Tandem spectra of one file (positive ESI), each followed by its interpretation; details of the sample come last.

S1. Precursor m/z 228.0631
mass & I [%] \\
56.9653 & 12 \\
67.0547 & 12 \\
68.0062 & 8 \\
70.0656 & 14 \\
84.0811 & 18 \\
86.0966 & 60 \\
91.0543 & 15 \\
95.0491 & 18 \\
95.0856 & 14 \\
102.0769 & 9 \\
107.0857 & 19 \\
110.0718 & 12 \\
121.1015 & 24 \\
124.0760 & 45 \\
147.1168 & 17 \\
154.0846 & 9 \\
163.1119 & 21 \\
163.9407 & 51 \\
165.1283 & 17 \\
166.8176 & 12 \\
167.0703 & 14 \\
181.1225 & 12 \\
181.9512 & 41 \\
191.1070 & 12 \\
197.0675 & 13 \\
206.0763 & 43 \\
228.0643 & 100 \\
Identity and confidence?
Reads as inorganic or metal-containing ion. This scan alone may not settle the call. Confidence 0.78. tR 3.1 min.

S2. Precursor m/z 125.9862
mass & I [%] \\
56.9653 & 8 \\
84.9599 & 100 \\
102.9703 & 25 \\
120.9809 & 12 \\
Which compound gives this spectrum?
Likely calcium adduct ion: CaC3H4NO2+. Confidence 0.65. tR 3.2 min.

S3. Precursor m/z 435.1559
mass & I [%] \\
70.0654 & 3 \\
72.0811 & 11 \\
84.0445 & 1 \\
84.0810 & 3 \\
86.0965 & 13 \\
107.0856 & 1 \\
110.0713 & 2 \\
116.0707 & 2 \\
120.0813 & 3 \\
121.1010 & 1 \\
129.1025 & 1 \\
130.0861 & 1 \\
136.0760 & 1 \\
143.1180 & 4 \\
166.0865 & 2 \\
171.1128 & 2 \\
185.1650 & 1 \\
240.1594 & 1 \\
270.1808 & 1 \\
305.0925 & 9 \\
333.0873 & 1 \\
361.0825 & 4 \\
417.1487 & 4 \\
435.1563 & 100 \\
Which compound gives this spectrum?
Likely formula C19H28N2O6S ([M+Na]+, ion C19H28N2NaO6S+). This scan alone may not settle the call. Confidence 0.84. tR 3.2 min.
Structure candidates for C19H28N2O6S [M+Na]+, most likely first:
- CC(C)(CO)C(O)C(=O)NCCC(=O)NCCSC(=O)C(O)c1ccccc1 (in silico), p=13%
- CC(C)(CO)C(O)C(=O)NCCC(=O)NCCSC(=O)Cc1ccc(O)cc1 (in silico), p=4%
- not listed, p=83%
Peak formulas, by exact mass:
- 70.0654: C4H8N+
- 72.0811: C4H10N+
- 84.0445: C4H6NO+
- 84.0810: C5H10N+
- 86.0965: C5H12N+
- 107.0856: C8H11+
- 116.0707: C5H10NO2+
- 120.0813: C8H10N+
- 121.1010: C9H13+
- 129.1025: C6H13N2O+
- 130.0861: C6H12NO2+
- 136.0760: C8H10NO+
- 143.1180: C7H15N2O+
- 166.0865: C9H12NO2+
- 171.1128: C8H15N2O2+
- 185.1650: C10H21N2O+
- 240.1594: C13H22NO3+ (loss of C6H6NNaO3S)
- 305.0925: C13H18N2NaO3S+ (loss of C6H10O3)
- 333.0873: C14H18N2NaO4S+ (loss of C5H10O2)
- 361.0825: C15H18N2NaO5S+ (loss of C4H10O)
- 435.1563: C19H28N2NaO6S+ precursor

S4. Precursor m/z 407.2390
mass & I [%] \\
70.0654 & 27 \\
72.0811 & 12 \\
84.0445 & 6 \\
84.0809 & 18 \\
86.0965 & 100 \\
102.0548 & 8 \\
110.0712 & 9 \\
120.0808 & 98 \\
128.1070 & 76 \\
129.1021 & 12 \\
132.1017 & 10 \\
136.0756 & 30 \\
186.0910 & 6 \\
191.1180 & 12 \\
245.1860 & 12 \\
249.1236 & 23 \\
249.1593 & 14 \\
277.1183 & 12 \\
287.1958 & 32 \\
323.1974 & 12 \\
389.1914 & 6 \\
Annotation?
Losses from the precursor: C6H10O5 to 245.1860. Small ions: 120.0808 C8H10N+, 110.0712 C5H8N3+, 102.0548 C4H8NO2+, 86.0965 C5H12N+, 84.0809 C5H10N+, 84.0445 C4H6NO+, 72.0811 C4H10N+, 70.0654 C4H8N+. Commonly read as 120.0808 (phenylalanine immonium), 86.0965 (leucine or isoleucine immonium), 84.0809 (lysine or pipecolate immonium), though other structures fit. tR 3.1 min.

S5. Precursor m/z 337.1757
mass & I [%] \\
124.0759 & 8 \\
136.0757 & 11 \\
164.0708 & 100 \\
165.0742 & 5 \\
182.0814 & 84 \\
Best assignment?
Best ion formula, uncertain: C20H26NaO3+. Another ion of the same compound would help confirm this. Some main peaks are unassigned, so the spectrum may be mixed. tR 3.2 min.

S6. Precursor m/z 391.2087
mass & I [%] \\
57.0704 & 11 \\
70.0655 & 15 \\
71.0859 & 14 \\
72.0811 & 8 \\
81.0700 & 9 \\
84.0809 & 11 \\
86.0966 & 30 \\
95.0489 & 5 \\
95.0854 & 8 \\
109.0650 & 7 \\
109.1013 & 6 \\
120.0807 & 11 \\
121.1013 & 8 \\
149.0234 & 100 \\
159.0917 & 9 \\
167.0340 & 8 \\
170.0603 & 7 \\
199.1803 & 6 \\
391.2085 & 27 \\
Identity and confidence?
Small ions: 159.0917 C10H11N2+, 121.1013 C9H13+, 120.0807 C8H10N+, 109.1013 C8H13+, 109.0650 C7H9O+, 95.0854 C7H11+, 86.0966 C5H12N+, 84.0809 C5H10N+, 81.0700 C6H9+, 72.0811 C4H10N+, 71.0859 C5H11+, 70.0655 C4H8N+, 57.0704 C4H9+. Commonly read as 86.0966 (leucine or isoleucine immonium), 70.0655 (proline immonium), though other structures fit. Tentative formulas, best first: C18H27N6O4+ 0.32. tR 3.3 min.

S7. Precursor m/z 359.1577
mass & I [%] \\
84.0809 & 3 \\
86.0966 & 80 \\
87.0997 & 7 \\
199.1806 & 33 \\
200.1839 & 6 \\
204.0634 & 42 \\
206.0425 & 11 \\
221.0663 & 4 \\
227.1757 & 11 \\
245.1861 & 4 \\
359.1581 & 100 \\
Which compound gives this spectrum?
Likely formula C17H24N2O5 ([M+Na]+, ion C17H24N2NaO5+). Confidence 0.79. tR 3.1 min.
Peak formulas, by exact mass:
- 84.0809: C5H10N+
- 86.0966: C5H12N+
- 204.0634: C9H11NNaO3+ (loss of C8H13NO2)
- 206.0425: C8H9NNaO4+ (loss of C9H15NO)
- 359.1581: C17H24N2NaO5+ precursor

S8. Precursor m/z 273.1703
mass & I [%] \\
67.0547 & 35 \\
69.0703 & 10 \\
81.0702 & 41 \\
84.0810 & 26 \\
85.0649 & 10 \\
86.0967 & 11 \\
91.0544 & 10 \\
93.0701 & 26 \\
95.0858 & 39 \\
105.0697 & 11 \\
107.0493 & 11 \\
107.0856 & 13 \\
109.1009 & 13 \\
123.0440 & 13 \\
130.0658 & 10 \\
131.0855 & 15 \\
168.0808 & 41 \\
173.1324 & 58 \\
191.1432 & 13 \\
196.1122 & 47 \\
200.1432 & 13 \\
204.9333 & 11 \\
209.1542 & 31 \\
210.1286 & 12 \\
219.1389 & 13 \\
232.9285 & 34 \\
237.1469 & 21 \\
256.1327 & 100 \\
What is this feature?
Losses from the precursor: 3 H2O to 219.1389, CH2O2 + H2O to 209.1542. Small ions: 130.0658 C9H8N+, 109.1009 C8H13+, 107.0856 C8H11+, 95.0858 C7H11+, 93.0701 C7H9+, 86.0967 C5H12N+, 85.0649 C5H9O+, 84.0810 C5H10N+, 81.0702 C6H9+, 69.0703 C5H9+, 67.0547 C5H7+. Commonly read as 84.0810 (lysine or pipecolate immonium), though other structures fit. Tentative formulas, best first: C15H21N4O+ 0.34. tR 3.2 min.

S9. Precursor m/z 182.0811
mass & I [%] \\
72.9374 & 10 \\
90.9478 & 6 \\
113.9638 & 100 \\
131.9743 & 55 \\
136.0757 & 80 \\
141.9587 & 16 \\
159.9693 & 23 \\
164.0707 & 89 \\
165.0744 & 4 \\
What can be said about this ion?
Best ion formula, uncertain: C9H12NO3+. Some main peaks are unassigned, so the spectrum may be mixed. tR 3.1 min.

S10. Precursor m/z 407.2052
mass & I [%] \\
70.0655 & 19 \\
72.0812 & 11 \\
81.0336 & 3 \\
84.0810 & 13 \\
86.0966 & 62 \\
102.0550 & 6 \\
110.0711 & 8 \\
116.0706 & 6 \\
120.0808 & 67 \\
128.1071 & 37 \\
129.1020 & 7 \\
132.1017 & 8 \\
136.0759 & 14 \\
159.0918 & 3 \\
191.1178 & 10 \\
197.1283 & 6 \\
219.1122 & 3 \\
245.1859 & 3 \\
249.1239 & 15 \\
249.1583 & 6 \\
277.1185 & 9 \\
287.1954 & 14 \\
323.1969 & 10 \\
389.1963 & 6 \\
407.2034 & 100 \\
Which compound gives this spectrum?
Small ions: 136.0759 C8H10NO+, 120.0808 C8H10N+, 116.0706 C5H10NO2+, 110.0711 C5H8N3+, 102.0550 C4H8NO2+, 86.0966 C5H12N+, 84.0810 C5H10N+, 72.0812 C4H10N+, 70.0655 C4H8N+. Commonly read as 136.0759 (tyrosine immonium), 120.0808 (phenylalanine immonium), 86.0966 (leucine or isoleucine immonium), though other structures fit. tR 3.1 min.

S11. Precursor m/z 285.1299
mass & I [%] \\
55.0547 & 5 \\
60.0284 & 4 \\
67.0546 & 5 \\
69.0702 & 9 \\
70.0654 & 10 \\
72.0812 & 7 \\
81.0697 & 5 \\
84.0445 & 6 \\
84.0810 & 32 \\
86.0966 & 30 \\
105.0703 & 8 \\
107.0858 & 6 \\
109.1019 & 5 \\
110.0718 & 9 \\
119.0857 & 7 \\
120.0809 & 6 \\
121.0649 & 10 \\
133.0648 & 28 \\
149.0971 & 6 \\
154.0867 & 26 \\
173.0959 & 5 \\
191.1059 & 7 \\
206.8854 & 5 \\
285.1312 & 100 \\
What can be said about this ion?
Small ions: 121.0649 C8H9O+, 119.0857 C9H11+, 109.1019 C8H13+, 107.0858 C8H11+, 105.0703 C8H9+, 84.0810 C5H10N+, 84.0445 C4H6NO+, 81.0697 C6H9+, 72.0812 C4H10N+, 70.0654 C4H8N+, 69.0702 C5H9+, 67.0546 C5H7+, 55.0547 C4H7+. Commonly read as 84.0810 (lysine or pipecolate immonium), 84.0445 (glutamate or glutamine fragment), 70.0654 (proline immonium), though other structures fit. tR 3.1 min.

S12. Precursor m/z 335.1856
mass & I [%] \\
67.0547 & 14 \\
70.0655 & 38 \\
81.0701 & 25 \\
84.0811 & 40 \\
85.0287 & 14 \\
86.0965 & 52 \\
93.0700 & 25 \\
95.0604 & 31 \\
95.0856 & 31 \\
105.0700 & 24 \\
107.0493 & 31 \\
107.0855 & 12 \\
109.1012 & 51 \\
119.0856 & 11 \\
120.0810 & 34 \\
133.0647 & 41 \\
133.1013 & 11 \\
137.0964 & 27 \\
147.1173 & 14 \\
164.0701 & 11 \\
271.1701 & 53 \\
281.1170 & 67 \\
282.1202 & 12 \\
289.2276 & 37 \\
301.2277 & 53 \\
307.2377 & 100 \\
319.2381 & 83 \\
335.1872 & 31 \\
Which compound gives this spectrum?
Losses from the precursor: CH2O2 + H2O to 271.1701. Small ions: 147.1173 C11H15+, 137.0964 C9H13O+, 133.1013 C10H13+, 120.0810 C8H10N+, 119.0856 C9H11+, 109.1012 C8H13+, 107.0855 C8H11+, 107.0493 C7H7O+, 105.0700 C8H9+, 95.0856 C7H11+, 95.0604 C5H7N2+, 93.0700 C7H9+, 86.0965 C5H12N+, 85.0287 C4H5O2+, 84.0811 C5H10N+, 81.0701 C6H9+, 70.0655 C4H8N+, 67.0547 C5H7+. Commonly read as 120.0810 (phenylalanine immonium), 86.0965 (leucine or isoleucine immonium), 84.0811 (lysine or pipecolate immonium), though other structures fit. tR 3.3 min.

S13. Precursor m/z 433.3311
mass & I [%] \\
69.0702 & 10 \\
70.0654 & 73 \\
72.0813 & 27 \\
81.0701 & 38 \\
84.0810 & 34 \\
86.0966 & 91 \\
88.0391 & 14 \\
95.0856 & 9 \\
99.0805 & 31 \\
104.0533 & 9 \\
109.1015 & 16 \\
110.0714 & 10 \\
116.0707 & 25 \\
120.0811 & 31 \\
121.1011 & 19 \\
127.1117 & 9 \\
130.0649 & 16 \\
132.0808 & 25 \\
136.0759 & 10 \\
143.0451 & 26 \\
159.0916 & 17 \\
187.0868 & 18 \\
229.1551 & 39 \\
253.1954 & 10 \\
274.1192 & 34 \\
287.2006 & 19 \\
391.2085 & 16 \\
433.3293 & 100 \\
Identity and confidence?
Small ions: 159.0916 C10H11N2+, 143.0451 C5H7N2O3+, 136.0759 C8H10NO+, 132.0808 C9H10N+, 130.0649 C9H8N+, 121.1011 C9H13+, 120.0811 C8H10N+, 116.0707 C5H10NO2+, 109.1015 C8H13+, 95.0856 C7H11+, 88.0391 C3H6NO2+, 86.0966 C5H12N+, 84.0810 C5H10N+, 81.0701 C6H9+, 72.0813 C4H10N+, 70.0654 C4H8N+, 69.0702 C5H9+. Commonly read as 159.0916 (tryptophan immonium), 130.0649 (indole methylene), 120.0811 (phenylalanine immonium), though other structures fit. tR 3.2 min.

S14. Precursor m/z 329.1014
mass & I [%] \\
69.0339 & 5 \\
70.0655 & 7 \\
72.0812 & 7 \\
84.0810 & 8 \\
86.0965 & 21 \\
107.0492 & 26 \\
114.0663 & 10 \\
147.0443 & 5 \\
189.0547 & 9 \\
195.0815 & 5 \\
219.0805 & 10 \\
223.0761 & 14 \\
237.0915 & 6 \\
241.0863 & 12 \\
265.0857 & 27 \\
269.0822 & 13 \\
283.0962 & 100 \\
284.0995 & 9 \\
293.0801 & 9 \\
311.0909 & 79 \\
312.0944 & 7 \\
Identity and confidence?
Losses from the precursor: H2O to 311.0909, CH2O2 to 283.0962, CH2O2 + H2O to 265.0857. Small ions: 86.0965 C5H12N+, 84.0810 C5H10N+, 72.0812 C4H10N+, 70.0655 C4H8N+. Commonly read as 86.0965 (leucine or isoleucine immonium), though other structures fit. tR 3.2 min.

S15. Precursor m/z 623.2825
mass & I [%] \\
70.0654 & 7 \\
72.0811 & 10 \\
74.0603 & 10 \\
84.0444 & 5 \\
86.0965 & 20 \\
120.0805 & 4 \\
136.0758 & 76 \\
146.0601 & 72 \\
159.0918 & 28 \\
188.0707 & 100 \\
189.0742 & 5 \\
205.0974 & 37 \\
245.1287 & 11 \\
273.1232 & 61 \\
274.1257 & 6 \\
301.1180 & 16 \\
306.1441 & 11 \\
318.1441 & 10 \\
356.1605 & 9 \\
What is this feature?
Best ion formula, uncertain: C31H39N6O8+. Confidence 0.76. tR 3.1 min.
Peak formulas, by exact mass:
- 70.0654: C4H8N+
- 72.0811: C4H10N+
- 74.0603: C3H8NO+
- 84.0444: C4H6NO+
- 86.0965: C5H12N+
- 120.0805: C8H10N+
- 136.0758: C8H10NO+
- 146.0601: C9H8NO+
- 159.0918: C10H11N2+
- 188.0707: C11H10NO2+
- 205.0974: C11H13N2O2+
- 245.1287: C14H17N2O2+
- 273.1232: C15H17N2O3+
- 301.1180: C16H17N2O4+
- 306.1441: C15H20N3O4+
- 318.1441: C16H20N3O4+
- 356.1605: C19H22N3O4+

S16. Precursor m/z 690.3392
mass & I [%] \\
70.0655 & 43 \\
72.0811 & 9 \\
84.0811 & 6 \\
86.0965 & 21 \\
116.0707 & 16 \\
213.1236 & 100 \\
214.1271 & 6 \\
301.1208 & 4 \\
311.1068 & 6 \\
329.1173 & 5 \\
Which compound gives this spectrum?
Likely formula C30H51N5O11S ([M+H]+, ion C30H52N5O11S+). Confidence 0.89. tR 3.1 min.
Structure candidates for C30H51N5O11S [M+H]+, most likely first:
- CSCCC(NCC(=O)C(O)C(O)C(O)CO)C(=O)NC(C)C(=O)NC(CC(C)C)C(=O)N1CCCC1C(=O)N1CCCC1C(=O)O (in silico), p=20%
- not listed, p=80%
Peak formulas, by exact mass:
- 70.0655: C4H8N+
- 72.0811: C4H10N+
- 84.0811: C5H10N+
- 86.0965: C5H12N+
- 116.0707: C5H10NO2+
- 213.1236: C10H17N2O3+

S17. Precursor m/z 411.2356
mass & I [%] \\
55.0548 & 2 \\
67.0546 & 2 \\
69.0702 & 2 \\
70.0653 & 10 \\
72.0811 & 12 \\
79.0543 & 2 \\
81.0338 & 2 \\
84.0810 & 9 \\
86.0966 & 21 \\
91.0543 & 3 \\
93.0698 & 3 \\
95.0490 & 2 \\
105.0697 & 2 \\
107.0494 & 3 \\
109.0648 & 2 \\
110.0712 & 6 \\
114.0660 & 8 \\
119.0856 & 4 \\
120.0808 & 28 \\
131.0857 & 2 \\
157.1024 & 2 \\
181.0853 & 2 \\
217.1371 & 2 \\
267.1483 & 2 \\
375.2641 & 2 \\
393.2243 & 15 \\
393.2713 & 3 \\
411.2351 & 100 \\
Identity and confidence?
Losses from the precursor: H2O to 393.2243. Small ions: 131.0857 C10H11+, 120.0808 C8H10N+, 119.0856 C9H11+, 114.0660 C4H8N3O+, 110.0712 C5H8N3+, 107.0494 C7H7O+, 105.0697 C8H9+, 93.0698 C7H9+, 91.0543 C7H7+, 86.0966 C5H12N+, 84.0810 C5H10N+, 81.0338 C5H5O+, 79.0543 C6H7+, 72.0811 C4H10N+, 70.0653 C4H8N+, 69.0702 C5H9+, 67.0546 C5H7+, 55.0548 C4H7+. Commonly read as 120.0808 (phenylalanine immonium), 110.0712 (histidine immonium), 86.0966 (leucine or isoleucine immonium), though other structures fit. Tentative formulas, best first: C18H31N6O5+ 0.25. tR 3.3 min.

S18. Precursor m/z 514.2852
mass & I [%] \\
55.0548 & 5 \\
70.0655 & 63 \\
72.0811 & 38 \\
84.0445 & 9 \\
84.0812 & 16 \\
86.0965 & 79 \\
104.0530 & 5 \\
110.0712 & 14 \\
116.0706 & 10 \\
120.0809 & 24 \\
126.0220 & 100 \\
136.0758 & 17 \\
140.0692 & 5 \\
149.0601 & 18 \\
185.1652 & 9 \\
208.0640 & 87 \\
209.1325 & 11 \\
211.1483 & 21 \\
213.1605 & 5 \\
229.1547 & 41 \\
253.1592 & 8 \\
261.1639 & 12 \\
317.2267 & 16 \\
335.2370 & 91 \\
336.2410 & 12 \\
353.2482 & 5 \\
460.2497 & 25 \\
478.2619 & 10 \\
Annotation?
Composition C26H44NO7S+; not identified further. Class: Steroids and steroid derivatives. This scan alone may not settle the call. Confidence 0.94. tR 3.1 min.
Peak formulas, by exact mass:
- 55.0548: C4H7+
- 70.0655: C4H8N+
- 72.0811: C4H10N+
- 84.0445: C4H6NO+
- 84.0812: C5H10N+
- 86.0965: C5H12N+
- 104.0530: C4H10NS+
- 116.0706: C5H10NO2+
- 120.0809: C8H10N+
- 126.0220: C2H8NO3S+
- 136.0758: C8H10NO+
- 149.0601: C9H9O2+
- 208.0640: C7H14NO4S+
- 209.1325: C16H17+
- 211.1483: C16H19+
- 253.1592: C18H21O+
- 261.1639: C20H21+
- 317.2267: C24H29+ (loss of C2H15NO7S)
- 335.2370: C24H31O+ (loss of C2H13NO6S)
- 353.2482: C24H33O2+ (loss of C2H11NO5S)
- 478.2619: C26H40NO5S+ (loss of 2 H2O)

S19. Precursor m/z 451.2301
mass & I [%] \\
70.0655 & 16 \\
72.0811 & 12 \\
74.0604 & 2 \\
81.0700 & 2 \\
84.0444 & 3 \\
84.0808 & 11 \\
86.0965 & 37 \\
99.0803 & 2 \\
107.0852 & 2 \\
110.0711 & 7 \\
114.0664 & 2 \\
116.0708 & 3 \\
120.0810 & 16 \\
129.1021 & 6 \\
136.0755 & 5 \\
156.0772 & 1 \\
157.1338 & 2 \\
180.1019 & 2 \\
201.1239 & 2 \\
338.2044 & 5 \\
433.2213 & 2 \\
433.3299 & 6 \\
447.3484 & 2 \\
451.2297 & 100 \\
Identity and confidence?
Small ions: 120.0810 C8H10N+, 116.0708 C5H10NO2+, 110.0711 C5H8N3+, 107.0852 C8H11+, 86.0965 C5H12N+, 84.0808 C5H10N+, 84.0444 C4H6NO+, 81.0700 C6H9+, 74.0604 C3H8NO+, 72.0811 C4H10N+, 70.0655 C4H8N+. Commonly read as 120.0810 (phenylalanine immonium), 110.0711 (histidine immonium), 86.0965 (leucine or isoleucine immonium), though other structures fit. Tentative formulas, best first: C20H31N6O6+ 0.26. tR 3.2 min.
